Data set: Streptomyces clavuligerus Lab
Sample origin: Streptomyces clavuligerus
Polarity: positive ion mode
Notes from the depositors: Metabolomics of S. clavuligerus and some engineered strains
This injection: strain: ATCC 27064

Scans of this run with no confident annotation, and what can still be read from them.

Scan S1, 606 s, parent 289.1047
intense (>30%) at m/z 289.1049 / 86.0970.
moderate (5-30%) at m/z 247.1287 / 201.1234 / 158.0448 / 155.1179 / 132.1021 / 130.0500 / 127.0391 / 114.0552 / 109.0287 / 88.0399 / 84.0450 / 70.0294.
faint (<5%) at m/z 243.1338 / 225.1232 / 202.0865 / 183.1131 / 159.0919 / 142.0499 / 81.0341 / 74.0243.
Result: By mass alone: 158.0448 C6H8NO4+, 155.1179 C8H15N2O+, 132.1021 C6H14NO2+, 130.0500 C5H8NO3+, 127.0391 C6H7O3+, 114.0552 C5H8NO2+, 109.0287 C6H5O2+, 88.0399 C3H6NO2+, 86.0970 C5H12N+, 84.0450 C4H6NO+. Formula: undetermined. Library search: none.

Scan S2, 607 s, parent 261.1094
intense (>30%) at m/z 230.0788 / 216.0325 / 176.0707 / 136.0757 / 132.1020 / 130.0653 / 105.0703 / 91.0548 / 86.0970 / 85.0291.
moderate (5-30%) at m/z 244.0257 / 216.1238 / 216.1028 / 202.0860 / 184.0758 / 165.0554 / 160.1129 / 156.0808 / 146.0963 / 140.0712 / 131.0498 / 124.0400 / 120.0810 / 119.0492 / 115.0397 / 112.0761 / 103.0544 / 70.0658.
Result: By mass alone: 156.0808 C11H10N+, 140.0712 C7H10NO2+, 136.0757 C8H10NO+, 132.1020 C6H14NO2+, 130.0653 C9H8N+, 124.0400 C6H6NO2+, 120.0810 C8H10N+, 115.0397 C5H7O3+, 112.0761 C6H10NO+, 105.0703 C8H9+, 103.0544 C8H7+, 91.0548 C7H7+, 86.0970 C5H12N+. Formula: undetermined. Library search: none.

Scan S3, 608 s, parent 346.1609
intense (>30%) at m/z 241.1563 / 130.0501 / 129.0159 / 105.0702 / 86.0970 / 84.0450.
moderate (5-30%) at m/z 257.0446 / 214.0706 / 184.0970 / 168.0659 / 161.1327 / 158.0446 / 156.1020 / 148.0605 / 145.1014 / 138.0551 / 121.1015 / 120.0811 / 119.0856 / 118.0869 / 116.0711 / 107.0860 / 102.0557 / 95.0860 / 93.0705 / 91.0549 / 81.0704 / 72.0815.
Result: By mass alone: 168.0659 C8H10NO3+, 161.1327 C12H17+, 156.1020 C8H14NO2+, 148.0605 C5H10NO4+, 145.1014 C11H13+, 138.0551 C7H8NO2+, 130.0501 C5H8NO3+, 121.1015 C9H13+, 120.0811 C8H10N+, 119.0856 C9H11+, 118.0869 C5H12NO2+, 116.0711 C5H10NO2+, 107.0860 C8H11+, 105.0702 C8H9+, 95.0860 C7H11+, 93.0705 C7H9+, 91.0549 C7H7+, 86.0970 C5H12N+, 84.0450 C4H6NO+, 81.0704 C6H9+. Formula: undetermined. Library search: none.

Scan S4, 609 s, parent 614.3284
intense (>30%) at m/z 292.2270 [C18H30NO2+] / 84.0450 [C4H6NO+].
moderate (5-30%) at m/z 560.2915 / 448.2703 [C25H38NO6+ (loss of C4H10N2O5)] / 352.1146 [C15H18N3O7+] / 346.2383 [C21H32NO3+] / 226.2174 [C14H28NO+] / 204.0656 [C11H10NO3+] / 187.1120 [C13H15O+] / 172.0878 [C10H10N3+] / 159.1166 [C12H15+] / 138.0547 [C7H8NO2+] / 135.1171 [C10H15+] / 121.1015 [C9H13+] / 113.0349 [C4H5N2O2+] / 111.0441 [C6H7O2+] / 109.1015 [C8H13+] / 107.0858 [C8H11+] / 97.1018 [C7H13+] / 96.0451 [C5H6NO+] / 95.0859 [C7H11+] / 93.0705 [C7H9+] / 86.0970 [C5H12N+] / 83.0861 [C6H11+] / 83.0497 [C5H7O+] / 81.0705 [C6H9+] / 72.0814 [C4H10N+] / 70.0658 [C4H8N+].
Result: Best ion formula, uncertain: C29H48N3O11+. Confidence 0.56.

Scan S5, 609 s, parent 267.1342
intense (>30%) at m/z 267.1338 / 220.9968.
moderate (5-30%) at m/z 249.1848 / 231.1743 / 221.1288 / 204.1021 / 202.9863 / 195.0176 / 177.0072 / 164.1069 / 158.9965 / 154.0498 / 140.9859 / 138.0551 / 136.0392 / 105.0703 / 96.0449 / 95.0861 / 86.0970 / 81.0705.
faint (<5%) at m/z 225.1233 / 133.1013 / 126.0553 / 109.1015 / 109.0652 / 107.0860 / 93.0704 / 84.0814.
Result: Mass differences fit C2H2O to 225.1233, CH2O2 to 221.1288. By mass alone: 164.1069 C10H14NO+, 154.0498 C7H8NO3+, 138.0551 C7H8NO2+, 136.0392 C7H6NO2+, 133.1013 C10H13+, 126.0553 C6H8NO2+, 109.1015 C8H13+, 109.0652 C7H9O+, 107.0860 C8H11+, 105.0703 C8H9+, 96.0449 C5H6NO+, 95.0861 C7H11+, 93.0704 C7H9+, 86.0970 C5H12N+, 84.0814 C5H10N+, 81.0705 C6H9+. Formula: undetermined. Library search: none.

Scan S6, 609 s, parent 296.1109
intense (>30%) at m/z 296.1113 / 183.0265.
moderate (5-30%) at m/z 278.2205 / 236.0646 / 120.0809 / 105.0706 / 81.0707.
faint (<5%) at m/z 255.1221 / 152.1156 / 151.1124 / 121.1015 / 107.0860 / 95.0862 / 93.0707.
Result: By mass alone: 120.0809 C8H10N+. Tentative formulas, best first: C18H18NOS+ (46% of fragment height). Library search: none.

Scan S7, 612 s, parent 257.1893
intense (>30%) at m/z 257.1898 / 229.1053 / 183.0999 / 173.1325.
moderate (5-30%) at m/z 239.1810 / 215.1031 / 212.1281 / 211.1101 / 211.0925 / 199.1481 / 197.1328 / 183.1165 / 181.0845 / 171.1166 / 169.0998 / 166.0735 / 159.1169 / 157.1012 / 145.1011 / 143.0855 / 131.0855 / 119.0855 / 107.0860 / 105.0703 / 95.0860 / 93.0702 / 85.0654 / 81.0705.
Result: By mass alone: 173.1325 C13H17+, 159.1169 C12H15+, 157.1012 C12H13+, 145.1011 C11H13+, 143.0855 C11H11+, 131.0855 C10H11+, 119.0855 C9H11+, 107.0860 C8H11+, 105.0703 C8H9+, 95.0860 C7H11+, 93.0702 C7H9+, 85.0654 C5H9O+, 81.0705 C6H9+. Formula: undetermined. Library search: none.

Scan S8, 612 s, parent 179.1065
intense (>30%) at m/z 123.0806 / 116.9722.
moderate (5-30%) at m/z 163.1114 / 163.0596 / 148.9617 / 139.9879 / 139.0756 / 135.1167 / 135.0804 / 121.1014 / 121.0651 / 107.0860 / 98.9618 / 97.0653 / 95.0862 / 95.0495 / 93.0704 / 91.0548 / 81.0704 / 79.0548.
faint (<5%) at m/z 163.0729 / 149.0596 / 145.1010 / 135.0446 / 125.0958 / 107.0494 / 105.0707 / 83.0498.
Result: The ion is C11H15O2+. Much of the strong signal is not assigned to this ion.

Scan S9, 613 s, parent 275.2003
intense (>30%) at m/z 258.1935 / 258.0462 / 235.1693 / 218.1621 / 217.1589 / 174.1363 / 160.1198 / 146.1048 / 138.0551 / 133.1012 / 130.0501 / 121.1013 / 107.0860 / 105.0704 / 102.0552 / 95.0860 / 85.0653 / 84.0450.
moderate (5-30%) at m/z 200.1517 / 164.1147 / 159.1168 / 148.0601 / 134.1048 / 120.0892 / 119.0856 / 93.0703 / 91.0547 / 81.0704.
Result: The ion is C18H27O2+. Much of the strong signal is not assigned to this ion.

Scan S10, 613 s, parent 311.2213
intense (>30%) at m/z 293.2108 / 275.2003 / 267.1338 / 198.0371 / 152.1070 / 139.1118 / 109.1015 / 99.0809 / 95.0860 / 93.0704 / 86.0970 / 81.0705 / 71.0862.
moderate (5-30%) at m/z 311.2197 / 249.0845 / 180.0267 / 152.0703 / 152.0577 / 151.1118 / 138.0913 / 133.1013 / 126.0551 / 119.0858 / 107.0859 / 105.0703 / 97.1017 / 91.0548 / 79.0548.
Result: Mass differences fit H2O to 293.2108, 2 H2O to 275.2003. By mass alone: 151.1118 C10H15O+, 139.1118 C9H15O+, 133.1013 C10H13+, 119.0858 C9H11+, 109.1015 C8H13+, 107.0859 C8H11+, 105.0703 C8H9+, 99.0809 C6H11O+, 97.1017 C7H13+, 95.0860 C7H11+, 93.0704 C7H9+, 91.0548 C7H7+, 86.0970 C5H12N+, 81.0705 C6H9+, 79.0548 C6H7+. Formula: undetermined. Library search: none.

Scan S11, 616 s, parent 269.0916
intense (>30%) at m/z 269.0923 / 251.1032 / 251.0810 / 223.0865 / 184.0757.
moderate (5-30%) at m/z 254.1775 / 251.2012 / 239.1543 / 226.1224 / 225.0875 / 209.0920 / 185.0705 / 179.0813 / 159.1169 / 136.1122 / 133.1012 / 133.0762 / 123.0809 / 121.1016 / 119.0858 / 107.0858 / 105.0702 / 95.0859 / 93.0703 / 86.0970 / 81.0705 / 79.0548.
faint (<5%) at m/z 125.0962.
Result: Mass differences fit H2O to 251.0810, CH2O2 to 223.0865. By mass alone: 133.1012 C10H13+, 133.0762 C8H9N2+, 123.0809 C8H11O+, 121.1016 C9H13+, 119.0858 C9H11+, 107.0858 C8H11+, 105.0702 C8H9+, 95.0859 C7H11+, 93.0703 C7H9+, 86.0970 C5H12N+, 81.0705 C6H9+, 79.0548 C6H7+. Formula: undetermined. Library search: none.

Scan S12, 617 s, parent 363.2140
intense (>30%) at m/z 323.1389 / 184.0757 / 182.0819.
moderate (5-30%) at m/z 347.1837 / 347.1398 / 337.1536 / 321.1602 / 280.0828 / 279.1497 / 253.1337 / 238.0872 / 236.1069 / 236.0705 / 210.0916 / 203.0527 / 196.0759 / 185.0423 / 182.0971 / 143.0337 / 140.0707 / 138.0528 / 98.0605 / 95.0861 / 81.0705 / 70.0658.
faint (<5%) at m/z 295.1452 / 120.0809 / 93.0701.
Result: By mass alone: 140.0707 C7H10NO2+, 98.0605 C5H8NO+, 95.0861 C7H11+, 81.0705 C6H9+. Formula: undetermined. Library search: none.

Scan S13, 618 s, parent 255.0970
intense (>30%) at m/z 255.0982 [C11H15N2O5+ precursor] / 237.0864 / 211.1074 [C10H15N2O3+ (loss of CO2)] / 201.0657 [C11H9N2O2+ (loss of 3 H2O)] / 193.0973 [C10H13N2O2+ (loss of CH2O3)] / 163.0867 [C9H11N2O+ (loss of C2H4O4)] / 137.1078 [C8H13N2+ (loss of C3H2O5)] / 133.1015 [C10H13+ (loss of CH2N2O5)] / 123.0556 [C6H7N2O+ (loss of C5H8O4)] / 110.0842 / 95.0860 [C7H11+ (loss of C4H4N2O5)] / 93.0704 [C7H9+ (loss of C4H6N2O5)] / 81.0705 [C6H9+ (loss of C5H6N2O5)].
moderate (5-30%) at m/z 219.1375 / 191.0817 [C10H11N2O2+ (loss of CH2O2 + H2O)] / 176.0710 [C10H10NO2+ (loss of CH5NO3)] / 165.1023 [C9H13N2O+ (loss of C2H2O4)] / 147.0916 [C9H11N2+ (loss of C2H4O5)] / 131.0856 [C10H11+ (loss of CH4N2O5)] / 121.1012 [C9H13+ (loss of C2H2N2O5)] / 111.0919 [C6H11N2+ (loss of C5H4O5)] / 111.0444 [C6H7O2+ (loss of C5H8N2O3)] / 109.1014 [C8H13+ (loss of C3H2N2O5)] / 107.0860 [C8H11+ (loss of C3H4N2O5)] / 105.0703 [C8H9+ (loss of C3H6N2O5)] / 91.0546 [C7H7+ (loss of C4H8N2O5)] / 86.0968 [C5H12N+ (loss of C6H3NO5)] / 79.0549 [C6H7+ (loss of C5H8N2O5)].
Result: Best ion formula, uncertain: C11H15N2O5+. Confidence 0.68.

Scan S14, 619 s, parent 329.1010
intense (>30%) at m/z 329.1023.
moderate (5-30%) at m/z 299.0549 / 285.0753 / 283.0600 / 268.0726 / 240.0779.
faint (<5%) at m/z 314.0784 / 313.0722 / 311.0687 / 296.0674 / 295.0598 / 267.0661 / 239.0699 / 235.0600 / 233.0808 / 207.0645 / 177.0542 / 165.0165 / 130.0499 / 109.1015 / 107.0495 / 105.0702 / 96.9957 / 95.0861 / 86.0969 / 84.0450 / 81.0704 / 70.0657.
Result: Mass differences fit C2H6O to 283.0600. By mass alone: 130.0499 C5H8NO3+, 109.1015 C8H13+, 107.0495 C7H7O+, 105.0702 C8H9+, 95.0861 C7H11+, 86.0969 C5H12N+, 84.0450 C4H6NO+, 81.0704 C6H9+, 70.0657 C4H8N+. Formula: undetermined. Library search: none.

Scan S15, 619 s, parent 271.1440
intense (>30%) at m/z 271.1449 [C16H19N2O2+ precursor] / 243.1494 [C15H19N2O+ (loss of CO)] / 225.1030 [C14H13N2O+ (loss of C2H6O)] / 158.0965 [C11H12N+ (loss of C5H7NO2)].
moderate (5-30%) at m/z 225.1243 / 200.1434 [C14H18N+ (loss of C2HNO2)] / 181.1337 / 157.0888 [C11H11N+•] / 143.0732 [C10H9N+•] / 140.0344 / 138.0551 [C7H8NO2+ (loss of C9H11N)] / 111.0555 [C5H7N2O+ (loss of C11H12O)] / 96.0449 [C5H6NO+ (loss of C11H13NO)] / 95.0860 [C7H11+ (loss of C9H8N2O2)] / 81.0705 [C6H9+ (loss of C10H10N2O2)].
faint (<5%) at m/z 256.0374 / 185.1197 / 184.0759 [C12H10NO+ (loss of C4H9NO)] / 182.0447 / 179.0815 [C9H11N2O2+ (loss of C7H8)] / 174.0581 / 133.1014 [C10H13+ (loss of C6H6N2O2)] / 126.0551 [C6H8NO2+ (loss of C10H11N)] / 121.1017 [C9H13+ (loss of C7H6N2O2)] / 119.0857 [C9H11+ (loss of C7H8N2O2)] / 109.1017 [C8H13+ (loss of C8H6N2O2)] / 91.0546 [C7H7+ (loss of C9H12N2O2)] / 86.0969 [C5H12N+ (loss of C11H7NO2)].
Result: C16H19N2O2+; most likely C16H18N2O2 as [M+H]+. No structure assigned. Confidence 0.83.

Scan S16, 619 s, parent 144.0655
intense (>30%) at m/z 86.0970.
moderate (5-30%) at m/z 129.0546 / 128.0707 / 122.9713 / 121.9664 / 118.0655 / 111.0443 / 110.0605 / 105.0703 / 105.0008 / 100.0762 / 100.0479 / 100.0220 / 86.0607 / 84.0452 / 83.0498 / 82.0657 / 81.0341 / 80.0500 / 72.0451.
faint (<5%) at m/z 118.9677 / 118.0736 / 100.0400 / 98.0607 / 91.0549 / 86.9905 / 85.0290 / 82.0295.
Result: The ion is C6H10NO3+. Much of the strong signal is not assigned to this ion.

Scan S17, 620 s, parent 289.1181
intense (>30%) at m/z 289.1181 [C15H17N2O4+ precursor].
moderate (5-30%) at m/z 181.0494 [C9H9O4+ (loss of C6H8N2)] / 160.0607 [C6H10NO4+ (loss of C9H7N)] / 148.0603 [C5H10NO4+ (loss of C10H7N)] / 142.0499 [C6H8NO3+ (loss of C9H9NO)] / 141.0657 [C6H9N2O2+ (loss of C9H8O2)] / 131.0493 [C9H7O+ (loss of C6H10N2O3)] / 130.0650 [C9H8N+ (loss of C6H9NO4)] / 130.0502 [C5H8NO3+ (loss of C10H9NO)] / 127.0392 [C6H7O3+ (loss of C9H10N2O)] / 119.0855 [C9H11+ (loss of C6H6N2O4)] / 114.0553 [C5H8NO2+ (loss of C10H9NO2)] / 109.0287 [C6H5O2+ (loss of C9H12N2O2)] / 107.0858 [C8H11+ (loss of C7H6N2O4)] / 107.0496 [C7H7O+ (loss of C8H10N2O3)] / 105.0702 [C8H9+ (loss of C7H8N2O4)] / 103.0547 [C8H7+ (loss of C7H10N2O4)] / 102.0556 [C4H8NO2+ (loss of C11H9NO2)] / 95.0861 [C7H11+ (loss of C8H6N2O4)] / 93.0705 [C7H9+ (loss of C8H8N2O4)] / 86.0970 [C5H12N+] / 84.0450 [C4H6NO+] / 81.0705 [C6H9+] / 79.0548 [C6H7+].
faint (<5%) at m/z 133.1009 [C10H13+ (loss of C5H4N2O4)] / 132.1021 / 81.0341 [C5H5O+] / 70.0657 [C4H8N+].
Result: C15H17N2O4+; most likely C15H16N2O4 as [M+H]+. No structure assigned. Confidence 0.83.

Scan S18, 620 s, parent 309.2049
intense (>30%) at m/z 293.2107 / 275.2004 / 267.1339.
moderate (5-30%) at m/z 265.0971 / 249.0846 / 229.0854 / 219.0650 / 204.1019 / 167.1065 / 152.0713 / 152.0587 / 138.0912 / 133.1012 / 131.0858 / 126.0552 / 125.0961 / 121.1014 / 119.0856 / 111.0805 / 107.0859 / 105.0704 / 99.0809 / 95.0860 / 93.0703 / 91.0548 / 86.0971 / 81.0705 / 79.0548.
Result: By mass alone: 133.1012 C10H13+, 131.0858 C10H11+, 125.0961 C8H13O+, 121.1014 C9H13+, 119.0856 C9H11+, 111.0805 C7H11O+, 107.0859 C8H11+, 105.0704 C8H9+, 99.0809 C6H11O+, 95.0860 C7H11+, 93.0703 C7H9+, 91.0548 C7H7+, 86.0971 C5H12N+, 81.0705 C6H9+, 79.0548 C6H7+. Formula: undetermined. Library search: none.

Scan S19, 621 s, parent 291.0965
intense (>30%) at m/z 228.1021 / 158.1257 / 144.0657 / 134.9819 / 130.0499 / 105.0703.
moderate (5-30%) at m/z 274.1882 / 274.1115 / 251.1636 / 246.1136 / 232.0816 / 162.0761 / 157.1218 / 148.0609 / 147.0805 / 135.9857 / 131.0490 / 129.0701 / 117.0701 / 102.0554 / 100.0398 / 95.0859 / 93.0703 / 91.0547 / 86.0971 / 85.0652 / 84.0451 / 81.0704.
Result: By mass alone: 148.0609 C5H10NO4+, 144.0657 C6H10NO3+, 131.0490 C9H7O+, 130.0499 C5H8NO3+, 129.0701 C10H9+, 117.0701 C9H9+, 105.0703 C8H9+, 102.0554 C4H8NO2+, 100.0398 C4H6NO2+, 95.0859 C7H11+, 93.0703 C7H9+, 91.0547 C7H7+, 86.0971 C5H12N+, 85.0652 C5H9O+, 81.0704 C6H9+. Formula: undetermined. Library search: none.
